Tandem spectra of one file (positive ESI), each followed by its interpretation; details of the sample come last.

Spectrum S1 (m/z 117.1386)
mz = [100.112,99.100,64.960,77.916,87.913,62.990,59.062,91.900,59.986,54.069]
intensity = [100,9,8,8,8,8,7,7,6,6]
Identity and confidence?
Low-mass fragments fit 100.112 C6H14N+. tR 50.2 min.

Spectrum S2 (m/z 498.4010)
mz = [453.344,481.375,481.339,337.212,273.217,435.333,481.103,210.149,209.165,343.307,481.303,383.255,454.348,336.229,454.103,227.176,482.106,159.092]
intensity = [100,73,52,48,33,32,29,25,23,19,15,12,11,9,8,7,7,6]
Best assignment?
Low-mass fragments fit 159.092 C10H11N2+. tR 51.3 min.

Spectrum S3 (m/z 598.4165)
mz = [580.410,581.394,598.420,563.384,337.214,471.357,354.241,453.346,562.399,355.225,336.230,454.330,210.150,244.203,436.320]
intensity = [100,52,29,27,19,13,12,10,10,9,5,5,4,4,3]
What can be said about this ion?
No annotation. tR 50.7 min.

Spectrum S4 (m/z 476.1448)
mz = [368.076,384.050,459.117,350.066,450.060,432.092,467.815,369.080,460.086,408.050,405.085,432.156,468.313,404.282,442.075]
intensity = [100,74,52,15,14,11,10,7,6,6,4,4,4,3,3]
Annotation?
Likely metal adduct ion. tR 51.1 min.

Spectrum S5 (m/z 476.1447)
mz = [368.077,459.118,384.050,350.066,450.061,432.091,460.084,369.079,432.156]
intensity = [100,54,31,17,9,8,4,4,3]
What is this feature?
Likely metal adduct ion. tR 50.3 min.

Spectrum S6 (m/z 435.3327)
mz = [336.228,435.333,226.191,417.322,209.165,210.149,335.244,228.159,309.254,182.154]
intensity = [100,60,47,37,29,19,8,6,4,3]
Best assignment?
Unassigned. tR 50.3 min.

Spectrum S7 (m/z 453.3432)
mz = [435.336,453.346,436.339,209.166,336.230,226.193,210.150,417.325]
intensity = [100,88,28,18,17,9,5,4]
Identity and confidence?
No confident match or formula. tR 51.2 min.

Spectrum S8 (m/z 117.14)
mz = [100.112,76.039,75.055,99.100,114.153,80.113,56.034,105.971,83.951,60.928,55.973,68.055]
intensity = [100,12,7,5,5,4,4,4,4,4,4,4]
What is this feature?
Low-mass fragments fit 100.112 C6H14N+. tR 51.2 min.

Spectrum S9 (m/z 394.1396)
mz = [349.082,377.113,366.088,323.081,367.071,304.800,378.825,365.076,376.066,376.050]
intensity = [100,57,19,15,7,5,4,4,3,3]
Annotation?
No annotation. tR 52.1 min.

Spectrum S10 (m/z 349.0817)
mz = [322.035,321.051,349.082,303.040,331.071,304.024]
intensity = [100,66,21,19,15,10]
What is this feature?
No confident match or formula. tR 51.0 min.

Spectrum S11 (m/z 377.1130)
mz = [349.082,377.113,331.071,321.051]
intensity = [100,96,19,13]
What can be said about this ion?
Not annotated. tR 51.2 min.

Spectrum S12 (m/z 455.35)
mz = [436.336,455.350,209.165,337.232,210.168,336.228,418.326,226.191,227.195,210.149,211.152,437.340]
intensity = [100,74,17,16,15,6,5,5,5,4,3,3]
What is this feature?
Unknown. tR 51.5 min.

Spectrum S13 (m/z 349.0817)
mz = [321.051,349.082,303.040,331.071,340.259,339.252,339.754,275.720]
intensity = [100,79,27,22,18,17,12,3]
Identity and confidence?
Unassigned. tR 50.4 min.

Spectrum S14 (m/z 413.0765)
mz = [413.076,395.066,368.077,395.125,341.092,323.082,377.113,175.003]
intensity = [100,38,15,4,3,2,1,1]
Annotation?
No confident match or formula. tR 50.1 min.

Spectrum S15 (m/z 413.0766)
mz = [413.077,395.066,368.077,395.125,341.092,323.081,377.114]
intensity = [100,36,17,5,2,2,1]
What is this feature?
Unassigned. tR 51.2 min.

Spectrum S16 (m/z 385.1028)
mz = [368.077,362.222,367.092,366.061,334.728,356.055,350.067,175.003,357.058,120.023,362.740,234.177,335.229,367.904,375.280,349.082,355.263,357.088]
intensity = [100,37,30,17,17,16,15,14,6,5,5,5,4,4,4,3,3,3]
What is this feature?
No confident match or formula. tR 51.1 min.

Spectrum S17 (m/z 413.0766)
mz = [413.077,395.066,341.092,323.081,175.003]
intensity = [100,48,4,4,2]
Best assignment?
Unassigned. tR 50.5 min.

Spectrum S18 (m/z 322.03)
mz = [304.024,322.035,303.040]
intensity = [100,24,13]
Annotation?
Not annotated. tR 50.9 min.

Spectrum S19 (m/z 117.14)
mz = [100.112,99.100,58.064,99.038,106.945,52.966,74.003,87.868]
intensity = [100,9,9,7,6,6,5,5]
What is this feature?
Low-mass fragments fit 100.112 C6H14N+. tR 51.8 min.

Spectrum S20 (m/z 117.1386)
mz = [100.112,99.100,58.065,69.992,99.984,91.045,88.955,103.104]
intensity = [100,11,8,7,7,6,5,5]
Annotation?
Low-mass fragments fit 100.112 C6H14N+, 58.065 C3H8N+. tR 50.8 min.

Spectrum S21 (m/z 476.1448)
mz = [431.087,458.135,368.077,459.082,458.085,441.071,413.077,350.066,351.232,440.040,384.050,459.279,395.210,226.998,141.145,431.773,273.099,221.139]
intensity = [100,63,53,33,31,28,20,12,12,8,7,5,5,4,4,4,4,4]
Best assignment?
Unassigned. tR 51.9 min.

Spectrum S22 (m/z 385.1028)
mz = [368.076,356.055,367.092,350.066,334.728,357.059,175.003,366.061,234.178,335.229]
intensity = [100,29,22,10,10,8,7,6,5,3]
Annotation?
Not annotated. tR 52.1 min.

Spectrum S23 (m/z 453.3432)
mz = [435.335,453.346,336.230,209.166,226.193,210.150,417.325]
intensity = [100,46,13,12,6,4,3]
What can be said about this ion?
Unknown. tR 50.4 min.

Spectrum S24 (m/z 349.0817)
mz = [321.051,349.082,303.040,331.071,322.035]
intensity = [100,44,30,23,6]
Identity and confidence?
Unknown. tR 52.2 min.

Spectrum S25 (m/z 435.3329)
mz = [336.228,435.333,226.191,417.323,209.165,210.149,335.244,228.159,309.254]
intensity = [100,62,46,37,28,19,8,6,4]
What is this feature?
Unknown. tR 51.5 min.

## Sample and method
Source given for the study: environmental samples
Acquired on: LTQ Orbitrap Velos Pro
Material: stream water
Treatment: DBNPA biocide
Health: hydraulic fracturing impacted
Time: day 14
Setting: Alex Branch stream
Microcosm type: abiotic
Title: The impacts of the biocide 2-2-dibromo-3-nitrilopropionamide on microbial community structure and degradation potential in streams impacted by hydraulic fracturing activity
